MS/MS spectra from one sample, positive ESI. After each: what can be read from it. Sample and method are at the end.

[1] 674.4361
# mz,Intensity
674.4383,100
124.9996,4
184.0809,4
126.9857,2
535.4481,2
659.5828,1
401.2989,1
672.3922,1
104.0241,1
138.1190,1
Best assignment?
Ion formula probably C35H65NO9P+. This scan alone may not settle the call. tR 637 s.

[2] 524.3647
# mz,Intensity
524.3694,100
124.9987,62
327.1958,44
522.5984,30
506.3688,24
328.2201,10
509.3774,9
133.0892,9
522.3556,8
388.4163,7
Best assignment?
Ion formula probably C26H55NO7P+. tR 643 s.

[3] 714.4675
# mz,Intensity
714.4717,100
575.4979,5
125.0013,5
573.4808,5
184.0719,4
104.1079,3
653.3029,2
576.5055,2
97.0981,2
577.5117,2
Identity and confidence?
Tentatively the lipid PS 32:2 (C38H70NO10P, [M+H-H2O]+). (p = 0.65). tR 645 s.
Fragment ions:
  184.0719 C5H15NO4P+
  575.4979 C37H67O4+
  576.5055 C37H68O4+•
  577.5117 C37H69O4+
  714.4717 C38H69NO9P+ (precursor)

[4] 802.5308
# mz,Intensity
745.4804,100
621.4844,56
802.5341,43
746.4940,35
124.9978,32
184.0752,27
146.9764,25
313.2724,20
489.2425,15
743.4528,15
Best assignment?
Tentatively the lipid PC 38:8 (C46H76NO8P, [M+H]+). (p = 0.58). tR 646 s.
Fragment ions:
  184.0752 C12H10NO+
  313.2724 C19H37O3+
  745.4804 C43H70O8P+
  802.5341 C46H77NO8P+ (precursor)

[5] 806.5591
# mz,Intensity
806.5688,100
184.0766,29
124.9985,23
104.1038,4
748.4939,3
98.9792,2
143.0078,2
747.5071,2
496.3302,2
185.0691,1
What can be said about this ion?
The ion is C46H81NO8P+. This scan alone may not settle the call. tR 658 s.

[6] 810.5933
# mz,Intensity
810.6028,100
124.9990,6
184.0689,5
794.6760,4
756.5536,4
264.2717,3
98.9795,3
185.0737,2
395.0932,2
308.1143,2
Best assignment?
Ion formula probably C46H85NO8P+. tR 661 s.

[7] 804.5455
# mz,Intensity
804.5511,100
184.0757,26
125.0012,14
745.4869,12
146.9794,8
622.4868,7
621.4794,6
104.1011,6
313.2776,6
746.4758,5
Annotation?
Probably PC 38:7, C46H78NO8P, as [M+H]+. (p = 0.82). tR 663 s.
Fragment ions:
  184.0757 C12H10NO+
  746.4758 C42H69NO8P+
  804.5511 C46H79NO8P+ (precursor)

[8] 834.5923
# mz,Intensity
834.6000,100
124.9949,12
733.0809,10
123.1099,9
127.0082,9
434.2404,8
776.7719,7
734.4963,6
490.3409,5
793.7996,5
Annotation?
Ion formula probably C48H85NO8P+. This scan alone may not settle the call. tR 665 s.

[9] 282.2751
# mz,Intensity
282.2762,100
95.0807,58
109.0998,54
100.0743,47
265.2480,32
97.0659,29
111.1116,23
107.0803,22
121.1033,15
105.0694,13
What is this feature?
Ion formula probably C18H36NO+. tR 666 s.

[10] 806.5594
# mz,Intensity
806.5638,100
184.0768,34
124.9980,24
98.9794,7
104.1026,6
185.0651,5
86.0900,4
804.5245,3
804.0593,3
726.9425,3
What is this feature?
The ion is C46H81NO8P+. tR 673 s.

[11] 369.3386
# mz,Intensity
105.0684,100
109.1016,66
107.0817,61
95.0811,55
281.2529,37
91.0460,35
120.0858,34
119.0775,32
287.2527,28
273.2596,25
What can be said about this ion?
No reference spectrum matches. No formula scored well. Fragments with one fitting formula: 109.1016 C8H13+. tR 677 s.

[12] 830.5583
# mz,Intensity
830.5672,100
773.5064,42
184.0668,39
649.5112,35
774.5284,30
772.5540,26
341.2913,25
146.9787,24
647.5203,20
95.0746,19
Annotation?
The ion is C46H82NNaO8P+. This ion alone may not settle the call. tR 691 s.

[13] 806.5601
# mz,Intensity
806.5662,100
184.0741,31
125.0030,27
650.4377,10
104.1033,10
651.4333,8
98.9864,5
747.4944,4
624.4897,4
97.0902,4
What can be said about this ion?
C46H81NO8P+; most likely C46H80NO8P as [M+H]+. No structure assigned. Likely class: Glycerophospholipids. (p = 0.79). tR 703 s.
Fragment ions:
  184.0741 C12H10NO+
  651.4333 C37H64O7P+
  747.4944 C43H72O8P+
  806.5662 C46H81NO8P+ (precursor)

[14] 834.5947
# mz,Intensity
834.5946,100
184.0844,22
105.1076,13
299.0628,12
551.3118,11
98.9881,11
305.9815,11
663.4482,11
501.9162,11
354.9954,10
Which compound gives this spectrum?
Ion formula probably C48H85NO8P+. This scan alone may not settle the call. tR 709 s.

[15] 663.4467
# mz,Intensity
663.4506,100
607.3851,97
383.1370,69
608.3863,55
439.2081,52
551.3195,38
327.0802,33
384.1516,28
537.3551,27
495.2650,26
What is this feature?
C42H64O4P+; most likely C42H63O4P as [M+H]+. No structure assigned. tR 721 s.

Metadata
Source: Homo sapiens
Instrument: micrOTOF-Q II
Study design: Metabolomics and lipidomics of cells infected with SARS-CoV-2 to find biomarkers of the inflammatory condition.
This injection: method: HPLC-MS, micrOTOF-Q II
Study: Study on the metabolomics and lipidomics approach of cells infected by SARS-CoV-2 virus (Brazil)
